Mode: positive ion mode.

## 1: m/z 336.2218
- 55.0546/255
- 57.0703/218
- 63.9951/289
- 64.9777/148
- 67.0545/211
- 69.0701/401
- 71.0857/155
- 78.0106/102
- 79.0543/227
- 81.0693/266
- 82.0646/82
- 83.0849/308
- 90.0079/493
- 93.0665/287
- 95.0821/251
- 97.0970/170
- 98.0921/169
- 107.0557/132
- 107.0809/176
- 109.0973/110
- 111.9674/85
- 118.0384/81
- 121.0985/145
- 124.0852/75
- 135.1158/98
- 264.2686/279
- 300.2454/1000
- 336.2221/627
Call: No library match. No confident formula. Fragments with one fitting formula: 107.0809 C3H11N2O2+, 83.0849 C6H11+, 82.0646 C5H8N+, 81.0693 C6H9+, 79.0543 C6H7+, 71.0857 C5H11+, 69.0701 C5H9+, 67.0545 C5H7+. tR 1223 s.

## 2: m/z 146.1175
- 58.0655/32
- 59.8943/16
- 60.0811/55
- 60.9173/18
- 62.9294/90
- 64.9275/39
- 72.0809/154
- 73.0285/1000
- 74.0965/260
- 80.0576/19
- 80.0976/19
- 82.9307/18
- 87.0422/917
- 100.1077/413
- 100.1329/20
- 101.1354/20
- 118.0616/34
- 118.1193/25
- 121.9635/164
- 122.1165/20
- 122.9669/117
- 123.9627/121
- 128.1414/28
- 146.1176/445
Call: The ion is C7H16NO2+. tR 1253 s.

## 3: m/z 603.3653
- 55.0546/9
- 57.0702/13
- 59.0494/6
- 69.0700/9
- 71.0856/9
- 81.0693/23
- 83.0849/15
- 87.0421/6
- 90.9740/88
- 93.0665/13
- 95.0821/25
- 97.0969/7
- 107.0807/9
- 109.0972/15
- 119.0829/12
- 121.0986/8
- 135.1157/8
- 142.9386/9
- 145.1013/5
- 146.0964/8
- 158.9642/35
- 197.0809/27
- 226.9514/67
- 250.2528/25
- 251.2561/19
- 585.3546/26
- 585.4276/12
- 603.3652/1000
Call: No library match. No confident formula. Fragments with one fitting formula: 146.0964 C10H12N+, 107.0807 C3H11N2O2+, 83.0849 C6H11+, 81.0693 C6H9+, 71.0856 C5H11+, 69.0700 C5H9+. tR 1243 s.

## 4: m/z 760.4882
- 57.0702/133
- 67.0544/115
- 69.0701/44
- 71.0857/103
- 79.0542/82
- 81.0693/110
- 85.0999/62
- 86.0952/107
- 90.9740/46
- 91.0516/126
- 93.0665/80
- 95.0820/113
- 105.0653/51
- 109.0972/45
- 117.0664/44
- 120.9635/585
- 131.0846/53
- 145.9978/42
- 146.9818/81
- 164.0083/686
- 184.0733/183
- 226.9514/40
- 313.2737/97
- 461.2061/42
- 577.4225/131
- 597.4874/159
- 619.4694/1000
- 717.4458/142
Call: Best ion formula, uncertain: C41H72NNaO8P+. Estimated probability 0.83. tR 1160 s.
Annotated peaks: 717.4458 C39H67NaO8P+; 597.4874 C39H65O4+; 577.4225 C38H57O4+; 461.2061 C23H35NaO6P+; 164.0083 C2H8NNaO4P+; 146.9818 C2H5NaO4P+; 145.9978 C2H6NNaO3P+; 131.0846 C10H11+; 86.0952 C5H12N+; 85.0999 C6H13+; 81.0693 C6H9+; 79.0542 C6H7+; 71.0857 C5H11+; 69.0701 C5H9+; 67.0544 C5H7+; 57.0702 C4H9+

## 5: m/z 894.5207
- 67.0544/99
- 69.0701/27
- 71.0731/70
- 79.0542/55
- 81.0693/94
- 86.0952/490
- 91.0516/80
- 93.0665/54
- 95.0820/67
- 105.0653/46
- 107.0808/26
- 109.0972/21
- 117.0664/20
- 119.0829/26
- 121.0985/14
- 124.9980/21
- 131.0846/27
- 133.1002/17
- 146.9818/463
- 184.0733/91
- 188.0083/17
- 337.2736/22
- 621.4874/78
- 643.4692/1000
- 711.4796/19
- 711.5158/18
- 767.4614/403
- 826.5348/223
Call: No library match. No confident formula. Fragments with one fitting formula: 81.0693 C6H9+, 79.0542 C6H7+, 67.0544 C5H7+. tR 1180 s.

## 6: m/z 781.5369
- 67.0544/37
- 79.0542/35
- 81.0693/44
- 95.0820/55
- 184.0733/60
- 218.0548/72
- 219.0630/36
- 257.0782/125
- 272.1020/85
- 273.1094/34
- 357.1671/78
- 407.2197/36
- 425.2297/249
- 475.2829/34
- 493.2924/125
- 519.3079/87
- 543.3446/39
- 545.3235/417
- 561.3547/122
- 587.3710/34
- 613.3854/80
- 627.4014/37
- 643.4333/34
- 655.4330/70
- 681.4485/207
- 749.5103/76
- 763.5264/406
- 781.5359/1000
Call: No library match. No confident formula. Fragments with one fitting formula: 81.0693 C6H9+, 79.0542 C6H7+, 67.0544 C5H7+. tR 1244 s.

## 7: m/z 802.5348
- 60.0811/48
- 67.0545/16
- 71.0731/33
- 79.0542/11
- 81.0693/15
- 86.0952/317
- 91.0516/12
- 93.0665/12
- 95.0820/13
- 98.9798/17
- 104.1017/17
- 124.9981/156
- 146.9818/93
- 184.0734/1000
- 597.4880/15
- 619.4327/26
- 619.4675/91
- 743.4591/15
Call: Ion C46H77NO8P+, likely [M+H]+ of C46H76NO8P; structure open. Estimated probability 0.84. tR 1177 s.
Annotated peaks: 619.4675 C34H68O7P+; 184.0734 C5H15NO4P+; 86.0952 C5H12N+; 60.0811 C3H10N+

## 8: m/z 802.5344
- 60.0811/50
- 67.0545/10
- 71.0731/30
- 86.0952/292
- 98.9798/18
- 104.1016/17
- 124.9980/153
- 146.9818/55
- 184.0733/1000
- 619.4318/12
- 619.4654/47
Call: Best ion formula, uncertain: C44H78NNaO8P+. Estimated probability 0.87. tR 1135 s.
Annotated peaks: 619.4654 C32H69NaO7P+; 146.9818 C2H5NaO4P+; 86.0952 C5H12N+; 60.0811 C3H10N+

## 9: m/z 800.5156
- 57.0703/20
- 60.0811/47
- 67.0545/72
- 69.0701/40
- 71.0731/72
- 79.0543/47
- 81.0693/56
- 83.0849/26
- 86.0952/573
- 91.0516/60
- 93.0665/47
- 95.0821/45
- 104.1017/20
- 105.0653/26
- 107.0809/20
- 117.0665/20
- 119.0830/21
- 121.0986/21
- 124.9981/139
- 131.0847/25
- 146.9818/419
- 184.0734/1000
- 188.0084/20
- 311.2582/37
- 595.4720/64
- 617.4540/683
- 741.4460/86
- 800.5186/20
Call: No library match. No confident formula. Fragments with one fitting formula: 81.0693 C6H9+, 67.0545 C5H7+. tR 1125 s.

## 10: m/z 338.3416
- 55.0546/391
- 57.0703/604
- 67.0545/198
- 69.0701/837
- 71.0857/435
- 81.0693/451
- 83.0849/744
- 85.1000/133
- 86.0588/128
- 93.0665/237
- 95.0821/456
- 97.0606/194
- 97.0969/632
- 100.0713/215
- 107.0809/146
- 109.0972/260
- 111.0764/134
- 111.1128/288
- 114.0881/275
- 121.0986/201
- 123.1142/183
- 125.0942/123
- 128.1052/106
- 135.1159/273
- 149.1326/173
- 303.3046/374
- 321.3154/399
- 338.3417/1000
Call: Ion C22H44NO+, likely [M+H]+ of C22H43NO; structure open. Class: Fatty Acyls. Estimated probability 0.94. tR 1144 s.
Annotated peaks: 338.3417 precursor; 149.1326 C11H17+; 135.1159 C10H15+; 86.0588 C4H8NO+; 85.1000 C6H13+; 83.0849 C6H11+; 81.0693 C6H9+; 71.0857 C5H11+; 69.0701 C5H9+; 67.0545 C5H7+; 57.0703 C4H9+; 55.0546 C4H7+

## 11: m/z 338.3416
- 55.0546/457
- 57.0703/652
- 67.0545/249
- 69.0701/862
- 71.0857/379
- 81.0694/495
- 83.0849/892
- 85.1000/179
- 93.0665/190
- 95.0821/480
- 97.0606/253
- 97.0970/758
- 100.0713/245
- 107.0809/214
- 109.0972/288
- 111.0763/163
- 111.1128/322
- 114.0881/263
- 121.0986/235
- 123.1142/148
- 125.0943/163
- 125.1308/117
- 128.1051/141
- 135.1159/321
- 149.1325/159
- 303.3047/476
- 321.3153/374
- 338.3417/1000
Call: Ion C22H44NO+, likely [M+H]+ of C22H43NO; structure open. Class: Fatty Acyls. Estimated probability 0.94. tR 1214 s.
Annotated peaks: 338.3417 precursor; 149.1325 C11H17+; 135.1159 C10H15+; 85.1000 C6H13+; 83.0849 C6H11+; 81.0694 C6H9+; 71.0857 C5H11+; 69.0701 C5H9+; 67.0545 C5H7+; 57.0703 C4H9+; 55.0546 C4H7+

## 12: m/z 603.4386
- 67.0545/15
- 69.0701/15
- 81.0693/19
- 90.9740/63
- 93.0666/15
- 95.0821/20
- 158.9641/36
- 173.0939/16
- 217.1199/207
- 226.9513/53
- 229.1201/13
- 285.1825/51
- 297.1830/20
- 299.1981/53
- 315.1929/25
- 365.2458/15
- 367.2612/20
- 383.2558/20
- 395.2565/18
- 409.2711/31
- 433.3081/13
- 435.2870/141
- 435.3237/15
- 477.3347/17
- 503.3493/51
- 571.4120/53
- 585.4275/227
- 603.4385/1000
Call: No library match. No confident formula. Fragments with one fitting formula: 81.0693 C6H9+, 69.0701 C5H9+, 67.0545 C5H7+. tR 1278 s.

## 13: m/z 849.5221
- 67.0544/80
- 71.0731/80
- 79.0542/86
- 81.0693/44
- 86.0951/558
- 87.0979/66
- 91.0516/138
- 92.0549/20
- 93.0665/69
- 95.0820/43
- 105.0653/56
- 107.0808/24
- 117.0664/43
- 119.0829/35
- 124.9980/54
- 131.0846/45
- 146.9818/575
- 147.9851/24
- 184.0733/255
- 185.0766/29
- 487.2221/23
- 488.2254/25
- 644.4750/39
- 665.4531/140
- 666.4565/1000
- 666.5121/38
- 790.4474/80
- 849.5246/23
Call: A weak lead: PC 40:10, C48H76NO8P, [M+Na]+. What was isolated is the M+1 isotope of that ion. Estimated probability 0.86. tR 1097 s.

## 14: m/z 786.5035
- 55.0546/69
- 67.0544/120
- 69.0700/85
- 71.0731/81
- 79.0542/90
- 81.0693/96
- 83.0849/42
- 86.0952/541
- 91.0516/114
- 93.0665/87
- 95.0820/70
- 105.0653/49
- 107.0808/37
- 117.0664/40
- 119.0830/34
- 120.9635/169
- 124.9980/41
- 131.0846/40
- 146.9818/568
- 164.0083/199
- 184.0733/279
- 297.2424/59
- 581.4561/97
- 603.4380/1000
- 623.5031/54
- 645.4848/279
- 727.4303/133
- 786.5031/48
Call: Best ion formula, uncertain: C43H74NNaO8P+. Estimated probability 0.86. tR 1178 s.
Annotated peaks: 786.5031 precursor; 727.4303 C40H65NaO8P+; 623.5031 C41H67O4+; 164.0083 C2H8NNaO4P+; 146.9818 C2H5NaO4P+; 86.0952 C5H12N+; 83.0849 C6H11+; 81.0693 C6H9+; 79.0542 C6H7+; 69.0700 C5H9+; 67.0544 C5H7+; 55.0546 C4H7+

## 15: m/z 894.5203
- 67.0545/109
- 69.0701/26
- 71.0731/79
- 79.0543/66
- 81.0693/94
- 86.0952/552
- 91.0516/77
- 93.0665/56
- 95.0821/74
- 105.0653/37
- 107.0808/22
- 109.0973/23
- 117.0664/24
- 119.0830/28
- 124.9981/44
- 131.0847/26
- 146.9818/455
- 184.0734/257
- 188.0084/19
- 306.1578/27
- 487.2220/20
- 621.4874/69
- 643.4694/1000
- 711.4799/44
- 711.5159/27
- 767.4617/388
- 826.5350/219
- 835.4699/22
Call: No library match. No confident formula. Fragments with one fitting formula: 81.0693 C6H9+, 79.0543 C6H7+, 67.0545 C5H7+. tR 1132 s.

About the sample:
Sample origin: Caenorhabditis elegans
Acquired on: Q Exactive HF
Genotype: cest-33 mutant
Method: positive ion mode
Material: spent medium (exo-metabolome)
Title: Modular metabolite assembly in C. elegans depends on carboxylesterases and formation of lysosome-related organelles
Tags: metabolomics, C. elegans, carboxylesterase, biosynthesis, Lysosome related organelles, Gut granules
